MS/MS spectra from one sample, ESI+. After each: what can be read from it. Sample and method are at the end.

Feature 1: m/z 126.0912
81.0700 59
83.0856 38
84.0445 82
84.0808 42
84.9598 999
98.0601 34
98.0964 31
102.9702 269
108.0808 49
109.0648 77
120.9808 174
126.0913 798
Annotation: Main product ions: 109.0648 C7H9O+, 84.0445 C4H6NO+. The ion is C7H12NO+. Some main peaks are unassigned, so the spectrum may be mixed. Observed at 1.9 min.

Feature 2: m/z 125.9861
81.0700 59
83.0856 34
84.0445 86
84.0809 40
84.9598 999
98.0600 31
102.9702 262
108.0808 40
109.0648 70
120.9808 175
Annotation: Likely calcium adduct ion: CaC3H4NO2+. Observed at 1.9 min.

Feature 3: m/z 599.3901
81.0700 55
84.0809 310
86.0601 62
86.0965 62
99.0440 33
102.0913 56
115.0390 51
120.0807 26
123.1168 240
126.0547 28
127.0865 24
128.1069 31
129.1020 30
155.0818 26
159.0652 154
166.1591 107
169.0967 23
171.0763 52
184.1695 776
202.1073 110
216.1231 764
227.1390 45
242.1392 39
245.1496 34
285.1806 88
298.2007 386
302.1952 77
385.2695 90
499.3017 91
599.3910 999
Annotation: Best ion formula, uncertain: C31H55N2O9+. Observed at 1.9 min.

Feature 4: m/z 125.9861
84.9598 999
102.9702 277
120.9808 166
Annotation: Likely calcium adduct ion: CaC3H4NO2+. Observed at 2.1 min.

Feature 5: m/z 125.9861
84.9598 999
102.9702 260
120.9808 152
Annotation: Likely calcium adduct ion: CaC3H4NO2+. Observed at 2.2 min.

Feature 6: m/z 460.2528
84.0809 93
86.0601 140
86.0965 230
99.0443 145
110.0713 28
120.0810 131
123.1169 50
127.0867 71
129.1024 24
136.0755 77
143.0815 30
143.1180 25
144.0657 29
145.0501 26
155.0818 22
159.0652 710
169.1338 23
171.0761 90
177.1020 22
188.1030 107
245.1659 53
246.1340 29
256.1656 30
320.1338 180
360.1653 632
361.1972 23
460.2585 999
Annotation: By mass alone: 171.0761 C7H11N2O3+, 127.0867 C6H11N2O+, 123.1169 C9H15+, 120.0810 C8H10N+, 99.0443 C5H7O2+, 86.0965 C5H12N+, 86.0601 C4H8NO+, 84.0809 C5H10N+. Possible markers: 120.0810 (phenylalanine immonium), 86.0965 (leucine or isoleucine immonium). Observed at 2.2 min.

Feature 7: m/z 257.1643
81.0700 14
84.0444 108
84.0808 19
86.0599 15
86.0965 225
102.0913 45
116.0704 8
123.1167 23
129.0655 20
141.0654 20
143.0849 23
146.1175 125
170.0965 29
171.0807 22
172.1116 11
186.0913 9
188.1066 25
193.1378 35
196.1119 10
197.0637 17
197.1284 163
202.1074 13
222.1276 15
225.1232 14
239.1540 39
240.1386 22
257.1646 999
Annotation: Precursor loses H2O to 239.1540. C16H21N2O+; most likely C16H20N2O as [M+H]+. No structure assigned. Observed at 2.3 min.

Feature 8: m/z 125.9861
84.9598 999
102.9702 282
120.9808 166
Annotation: Likely calcium adduct ion: CaC3H4NO2+. Observed at 2.3 min.

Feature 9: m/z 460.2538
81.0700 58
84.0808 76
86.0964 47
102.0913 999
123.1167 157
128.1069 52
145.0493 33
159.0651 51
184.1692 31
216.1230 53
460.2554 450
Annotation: Best ion formula, uncertain: C22H38NO9+. This scan alone may not settle the call. Observed at 2.4 min.

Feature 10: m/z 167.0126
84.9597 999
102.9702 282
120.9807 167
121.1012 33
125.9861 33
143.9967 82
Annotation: Reads as inorganic or metal-containing ion. Observed at 2.4 min.

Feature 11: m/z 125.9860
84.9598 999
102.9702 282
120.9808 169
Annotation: Likely calcium adduct ion: CaC3H4NO2+. Observed at 2.4 min.

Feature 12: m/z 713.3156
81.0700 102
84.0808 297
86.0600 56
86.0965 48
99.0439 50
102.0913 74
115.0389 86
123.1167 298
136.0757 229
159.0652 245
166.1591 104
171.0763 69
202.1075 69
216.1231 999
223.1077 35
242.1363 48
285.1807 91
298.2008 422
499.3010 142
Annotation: C34H45N6O11+; most likely C34H44N6O11 as [M+H]+. No structure assigned. This scan alone may not settle the call. Observed at 2.5 min.
Ranked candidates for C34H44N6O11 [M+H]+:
CC(C)CC(NC(=O)C1CCC(=O)N1)C(=O)NC(CO)C(=O)NC(Cc1ccc(O)cc1)C(=O)NCC(=O)NC(Cc1ccc(O)cc1)C(=O)O (in silico): 0.11
not listed: 0.89

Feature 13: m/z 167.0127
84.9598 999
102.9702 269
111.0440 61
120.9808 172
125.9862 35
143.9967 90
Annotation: Reads as inorganic or metal-containing ion. Observed at 2.5 min.

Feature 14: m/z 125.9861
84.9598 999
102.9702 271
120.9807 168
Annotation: Likely calcium adduct ion: CaC3H4NO2+. Observed at 2.5 min.

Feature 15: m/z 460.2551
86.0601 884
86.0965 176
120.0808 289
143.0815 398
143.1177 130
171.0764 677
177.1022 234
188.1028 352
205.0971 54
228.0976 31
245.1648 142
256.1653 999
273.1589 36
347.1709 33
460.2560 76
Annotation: Assigned ions: 256.1653 C12H22N3O3+, 86.0601 C4H8NO+. Best ion formula, uncertain: C23H34N5O5+. Observed at 2.6 min.

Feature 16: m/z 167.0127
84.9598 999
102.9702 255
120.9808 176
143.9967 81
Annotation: Reads as inorganic or metal-containing ion. Observed at 2.6 min.

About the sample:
Sample origin: Homo sapiens
Acquired on: Q Exactive
Sample: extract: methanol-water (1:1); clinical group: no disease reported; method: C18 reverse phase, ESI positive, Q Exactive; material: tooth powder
Project: phase2 1000 teeth
Keywords: Teeth, Stains
